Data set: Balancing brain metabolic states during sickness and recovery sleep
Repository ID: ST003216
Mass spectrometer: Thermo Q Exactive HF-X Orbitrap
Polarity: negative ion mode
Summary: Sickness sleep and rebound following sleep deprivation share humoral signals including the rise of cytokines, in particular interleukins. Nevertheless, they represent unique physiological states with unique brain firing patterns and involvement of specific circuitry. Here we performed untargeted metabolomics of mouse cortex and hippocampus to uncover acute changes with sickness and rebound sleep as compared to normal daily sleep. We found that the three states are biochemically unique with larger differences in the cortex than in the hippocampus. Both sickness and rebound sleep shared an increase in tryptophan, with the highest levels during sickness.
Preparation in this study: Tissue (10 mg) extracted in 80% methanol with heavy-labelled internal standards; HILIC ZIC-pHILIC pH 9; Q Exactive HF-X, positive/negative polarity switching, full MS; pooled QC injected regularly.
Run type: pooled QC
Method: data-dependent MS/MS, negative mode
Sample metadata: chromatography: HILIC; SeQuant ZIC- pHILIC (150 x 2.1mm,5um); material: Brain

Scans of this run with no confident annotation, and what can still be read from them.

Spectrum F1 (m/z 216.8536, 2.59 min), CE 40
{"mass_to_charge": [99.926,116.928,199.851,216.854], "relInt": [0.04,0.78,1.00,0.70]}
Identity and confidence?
Likely inorganic or metal-containing ion.

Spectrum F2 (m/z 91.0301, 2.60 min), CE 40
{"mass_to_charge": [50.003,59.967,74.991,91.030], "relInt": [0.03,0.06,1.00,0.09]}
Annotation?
The ion is C5H3N2-. This ion alone may not settle the call. Much of the strong signal is not assigned to this ion. The spectrum may be mixed.

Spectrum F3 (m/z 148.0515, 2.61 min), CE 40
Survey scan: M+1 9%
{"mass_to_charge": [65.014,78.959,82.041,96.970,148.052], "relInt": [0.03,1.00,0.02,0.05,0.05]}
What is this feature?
Ion C7H6N3O-, likely [M-H]- of C7H7N3O; structure open. Much of the strong signal is not assigned to this ion.

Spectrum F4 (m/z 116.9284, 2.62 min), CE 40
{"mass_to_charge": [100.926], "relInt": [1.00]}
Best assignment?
Likely inorganic or metal-containing ion.

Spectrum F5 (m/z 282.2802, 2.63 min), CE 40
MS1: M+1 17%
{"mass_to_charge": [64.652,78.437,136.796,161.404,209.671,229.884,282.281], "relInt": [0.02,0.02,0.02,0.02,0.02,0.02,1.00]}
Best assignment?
The ion is C18H36NO-. This scan alone may not settle the call.

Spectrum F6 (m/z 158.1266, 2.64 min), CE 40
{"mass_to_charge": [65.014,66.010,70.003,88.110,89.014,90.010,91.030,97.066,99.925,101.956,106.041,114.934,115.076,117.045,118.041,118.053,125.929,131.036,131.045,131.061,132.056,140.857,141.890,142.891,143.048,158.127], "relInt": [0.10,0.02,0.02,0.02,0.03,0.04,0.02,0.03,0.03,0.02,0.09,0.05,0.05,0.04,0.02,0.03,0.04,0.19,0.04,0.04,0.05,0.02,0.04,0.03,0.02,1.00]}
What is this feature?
No confident formula. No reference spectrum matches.

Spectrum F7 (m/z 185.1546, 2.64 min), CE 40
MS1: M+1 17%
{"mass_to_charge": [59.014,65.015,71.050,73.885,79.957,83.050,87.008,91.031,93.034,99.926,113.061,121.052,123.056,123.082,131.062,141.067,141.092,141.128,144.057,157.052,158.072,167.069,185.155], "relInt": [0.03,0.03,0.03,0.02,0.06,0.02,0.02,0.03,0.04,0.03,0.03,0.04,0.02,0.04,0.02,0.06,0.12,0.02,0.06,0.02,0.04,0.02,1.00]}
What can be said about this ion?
Ion C11H21O2-, likely [M-H]- of C11H22O2; structure open.

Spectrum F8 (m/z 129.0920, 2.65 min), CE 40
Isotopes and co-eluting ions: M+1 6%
{"mass_to_charge": [59.013,85.029,85.066,98.939,111.045,113.926,129.092], "relInt": [0.02,0.04,0.03,0.05,0.03,0.02,1.00], "label": ["C2H3O2-","C4H5O2-","C5H9O-","","","","C7H13O2- precursor"]}
What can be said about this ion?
Ion C7H13O2-, likely [M-H]- of C7H14O2; structure open. Likely class: Fatty Acyls.

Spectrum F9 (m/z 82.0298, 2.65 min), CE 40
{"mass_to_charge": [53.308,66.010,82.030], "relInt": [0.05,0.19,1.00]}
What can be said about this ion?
Tentative composition C4H4NO-. May be an in-source fragment. The spectrum may be mixed.

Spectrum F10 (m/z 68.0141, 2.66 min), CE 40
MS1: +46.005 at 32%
{"mass_to_charge": [50.003,64.370,65.998,68.014], "relInt": [0.57,0.01,0.02,1.00], "label": ["C3N-","","","C3H2NO- precursor"]}
Best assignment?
The ion is C3H2NO-. May be an in-source fragment.

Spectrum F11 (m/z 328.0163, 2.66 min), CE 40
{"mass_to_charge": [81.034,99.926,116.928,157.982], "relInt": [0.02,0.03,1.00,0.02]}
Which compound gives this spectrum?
Likely inorganic or metal-containing ion.

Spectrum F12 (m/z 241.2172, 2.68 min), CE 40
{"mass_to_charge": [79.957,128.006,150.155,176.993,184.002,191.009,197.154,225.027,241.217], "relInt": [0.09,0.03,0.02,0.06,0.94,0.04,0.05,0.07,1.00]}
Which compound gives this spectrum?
Tentative composition C15H29O2-. The spectrum may be mixed.

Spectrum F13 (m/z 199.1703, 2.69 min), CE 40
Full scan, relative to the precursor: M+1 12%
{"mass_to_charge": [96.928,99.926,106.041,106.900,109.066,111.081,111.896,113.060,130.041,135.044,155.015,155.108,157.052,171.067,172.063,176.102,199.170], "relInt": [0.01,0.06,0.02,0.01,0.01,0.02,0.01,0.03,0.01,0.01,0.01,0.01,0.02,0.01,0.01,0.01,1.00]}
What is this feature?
The ion is C12H23O2-.

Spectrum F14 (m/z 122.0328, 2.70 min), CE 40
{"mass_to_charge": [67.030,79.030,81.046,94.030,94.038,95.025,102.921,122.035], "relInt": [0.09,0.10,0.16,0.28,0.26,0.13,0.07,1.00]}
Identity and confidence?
Losses from the precursor: CO to 94.038. No confident formula. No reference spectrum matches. The spectrum may be mixed.

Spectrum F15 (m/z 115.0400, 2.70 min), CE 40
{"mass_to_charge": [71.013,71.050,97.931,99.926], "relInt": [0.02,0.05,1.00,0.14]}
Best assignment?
Ion C5H7O3-, likely [M-H]- of C5H8O3; structure open. The spectrum may be mixed.

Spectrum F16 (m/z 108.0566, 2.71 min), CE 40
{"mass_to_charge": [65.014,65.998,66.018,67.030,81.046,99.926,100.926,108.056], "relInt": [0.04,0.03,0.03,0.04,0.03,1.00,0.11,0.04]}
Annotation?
Tentative composition C5H6N3-. Much of the strong signal is not assigned to this ion. The spectrum may be mixed.
